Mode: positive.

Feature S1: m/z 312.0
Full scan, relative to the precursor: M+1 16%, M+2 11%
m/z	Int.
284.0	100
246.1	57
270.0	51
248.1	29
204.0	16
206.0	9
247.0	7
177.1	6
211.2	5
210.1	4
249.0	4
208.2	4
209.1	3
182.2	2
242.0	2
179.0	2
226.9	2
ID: Likely inorganic or metal-containing ion. A better scan would help confirm this. Elutes at 2.1 min. Energy setting: 35.

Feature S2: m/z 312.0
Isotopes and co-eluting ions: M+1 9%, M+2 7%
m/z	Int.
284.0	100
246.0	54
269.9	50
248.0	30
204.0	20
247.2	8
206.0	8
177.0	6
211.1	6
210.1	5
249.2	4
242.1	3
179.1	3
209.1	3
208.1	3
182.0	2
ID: Likely inorganic or metal-containing ion. A better scan would help confirm this. Elutes at 2.1 min. Energy setting: 35.

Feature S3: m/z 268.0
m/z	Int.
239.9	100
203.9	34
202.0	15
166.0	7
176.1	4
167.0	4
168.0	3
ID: Likely inorganic or metal-containing ion. A better scan would help confirm this. Elutes at 2.1 min. Energy setting: 35.

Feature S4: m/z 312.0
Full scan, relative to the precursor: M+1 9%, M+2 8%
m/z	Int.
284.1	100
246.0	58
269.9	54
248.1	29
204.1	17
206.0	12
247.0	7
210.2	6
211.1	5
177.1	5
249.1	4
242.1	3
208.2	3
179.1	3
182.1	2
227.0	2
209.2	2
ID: Likely inorganic or metal-containing ion. A better scan would help confirm this. Elutes at 2.0 min. Energy setting: 35.

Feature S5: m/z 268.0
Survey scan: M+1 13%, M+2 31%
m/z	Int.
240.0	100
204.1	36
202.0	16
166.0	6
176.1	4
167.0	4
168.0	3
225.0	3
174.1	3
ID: Likely inorganic or metal-containing ion. A better scan would help confirm this. Elutes at 2.0 min. Energy setting: 35.

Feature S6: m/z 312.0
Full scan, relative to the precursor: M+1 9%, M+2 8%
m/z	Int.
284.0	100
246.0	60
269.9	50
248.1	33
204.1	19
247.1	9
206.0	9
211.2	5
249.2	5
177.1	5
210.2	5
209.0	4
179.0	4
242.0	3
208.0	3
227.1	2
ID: Likely inorganic or metal-containing ion. A better scan would help confirm this. Elutes at 1.9 min. Energy setting: 35.

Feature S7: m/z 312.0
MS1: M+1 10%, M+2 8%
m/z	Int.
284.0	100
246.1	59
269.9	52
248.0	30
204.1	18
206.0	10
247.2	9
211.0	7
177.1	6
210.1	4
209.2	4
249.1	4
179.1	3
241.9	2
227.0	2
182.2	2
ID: Likely inorganic or metal-containing ion. A better scan would help confirm this. Elutes at 2.0 min. Energy setting: 35.

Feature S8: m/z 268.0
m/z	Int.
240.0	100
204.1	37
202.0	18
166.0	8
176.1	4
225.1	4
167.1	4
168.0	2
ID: Likely inorganic or metal-containing ion. A better scan would help confirm this. Elutes at 2.0 min. Energy setting: 35.

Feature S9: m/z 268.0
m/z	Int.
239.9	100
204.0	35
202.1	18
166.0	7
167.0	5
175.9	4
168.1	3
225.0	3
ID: Likely inorganic or metal-containing ion. Elutes at 2.1 min. Energy setting: 35.

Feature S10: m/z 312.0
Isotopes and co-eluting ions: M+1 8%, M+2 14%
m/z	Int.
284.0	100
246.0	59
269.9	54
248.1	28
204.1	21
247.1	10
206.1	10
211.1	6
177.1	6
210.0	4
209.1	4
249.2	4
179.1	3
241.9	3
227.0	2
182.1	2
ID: Likely inorganic or metal-containing ion. A better scan would help confirm this. Elutes at 2.1 min. Energy setting: 35.

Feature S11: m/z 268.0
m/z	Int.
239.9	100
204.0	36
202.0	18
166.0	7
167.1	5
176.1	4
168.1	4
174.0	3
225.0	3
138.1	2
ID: Likely inorganic or metal-containing ion. A better scan would help confirm this. Elutes at 1.9 min. Energy setting: 35.

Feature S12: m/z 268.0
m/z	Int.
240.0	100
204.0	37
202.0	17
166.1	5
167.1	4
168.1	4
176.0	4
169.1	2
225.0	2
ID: Likely inorganic or metal-containing ion. A better scan would help confirm this. Elutes at 1.9 min. Energy setting: 35.

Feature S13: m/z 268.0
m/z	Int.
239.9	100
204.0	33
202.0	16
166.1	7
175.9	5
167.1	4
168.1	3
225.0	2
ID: Likely inorganic or metal-containing ion. A better scan would help confirm this. Elutes at 1.9 min. Energy setting: 35.

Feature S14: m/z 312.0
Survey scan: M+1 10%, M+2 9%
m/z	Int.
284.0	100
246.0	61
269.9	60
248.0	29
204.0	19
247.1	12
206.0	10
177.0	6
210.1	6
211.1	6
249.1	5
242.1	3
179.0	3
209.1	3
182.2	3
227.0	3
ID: Likely inorganic or metal-containing ion. A better scan would help confirm this. Elutes at 1.9 min. Energy setting: 35.

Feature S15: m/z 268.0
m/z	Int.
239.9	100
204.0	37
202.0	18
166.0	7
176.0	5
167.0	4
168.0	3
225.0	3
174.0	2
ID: Likely inorganic or metal-containing ion. A better scan would help confirm this. Elutes at 2.0 min. Energy setting: 35.

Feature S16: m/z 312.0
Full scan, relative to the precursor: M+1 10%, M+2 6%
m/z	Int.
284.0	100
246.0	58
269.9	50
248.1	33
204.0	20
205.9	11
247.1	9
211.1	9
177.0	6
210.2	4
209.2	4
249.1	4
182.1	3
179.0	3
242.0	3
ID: Likely inorganic or metal-containing ion. A better scan would help confirm this. Elutes at 1.9 min. Energy setting: 35.

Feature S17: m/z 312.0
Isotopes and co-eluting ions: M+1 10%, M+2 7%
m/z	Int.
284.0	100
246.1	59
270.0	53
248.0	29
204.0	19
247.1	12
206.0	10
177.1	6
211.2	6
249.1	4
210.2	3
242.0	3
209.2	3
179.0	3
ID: Likely inorganic or metal-containing ion. A better scan would help confirm this. Elutes at 2.1 min. Energy setting: 35.

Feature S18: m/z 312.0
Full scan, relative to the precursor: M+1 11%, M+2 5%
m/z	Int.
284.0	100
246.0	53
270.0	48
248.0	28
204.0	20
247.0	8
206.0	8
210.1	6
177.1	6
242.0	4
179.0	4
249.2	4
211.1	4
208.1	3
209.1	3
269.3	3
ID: Likely inorganic or metal-containing ion. A better scan would help confirm this. Elutes at 2.0 min. Energy setting: 35.

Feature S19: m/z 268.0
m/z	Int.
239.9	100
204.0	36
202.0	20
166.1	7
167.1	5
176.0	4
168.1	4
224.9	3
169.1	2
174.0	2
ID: Likely inorganic or metal-containing ion. A better scan would help confirm this. Elutes at 2.0 min. Energy setting: 35.

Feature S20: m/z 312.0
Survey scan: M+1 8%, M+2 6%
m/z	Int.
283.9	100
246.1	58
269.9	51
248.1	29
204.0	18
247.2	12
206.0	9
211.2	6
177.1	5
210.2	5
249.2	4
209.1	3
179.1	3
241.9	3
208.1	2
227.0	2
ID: Likely inorganic or metal-containing ion. A better scan would help confirm this. Elutes at 2.2 min. Energy setting: 35.

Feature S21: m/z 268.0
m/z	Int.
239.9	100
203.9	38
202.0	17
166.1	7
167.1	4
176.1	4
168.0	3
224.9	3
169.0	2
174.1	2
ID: Likely inorganic or metal-containing ion. A better scan would help confirm this. Elutes at 2.2 min. Energy setting: 35.

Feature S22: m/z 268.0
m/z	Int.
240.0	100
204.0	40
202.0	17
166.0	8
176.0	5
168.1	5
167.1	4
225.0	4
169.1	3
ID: Likely inorganic or metal-containing ion. A better scan would help confirm this. Elutes at 2.1 min. Energy setting: 35.

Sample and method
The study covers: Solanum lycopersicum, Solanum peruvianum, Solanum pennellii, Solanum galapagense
Mass spectrometer: LTQ-FT (Thermo Fisher Scientific)
Sample metadata: tissue: fruit; cultivar: LA0372; organism: Solanum peruvianum
Data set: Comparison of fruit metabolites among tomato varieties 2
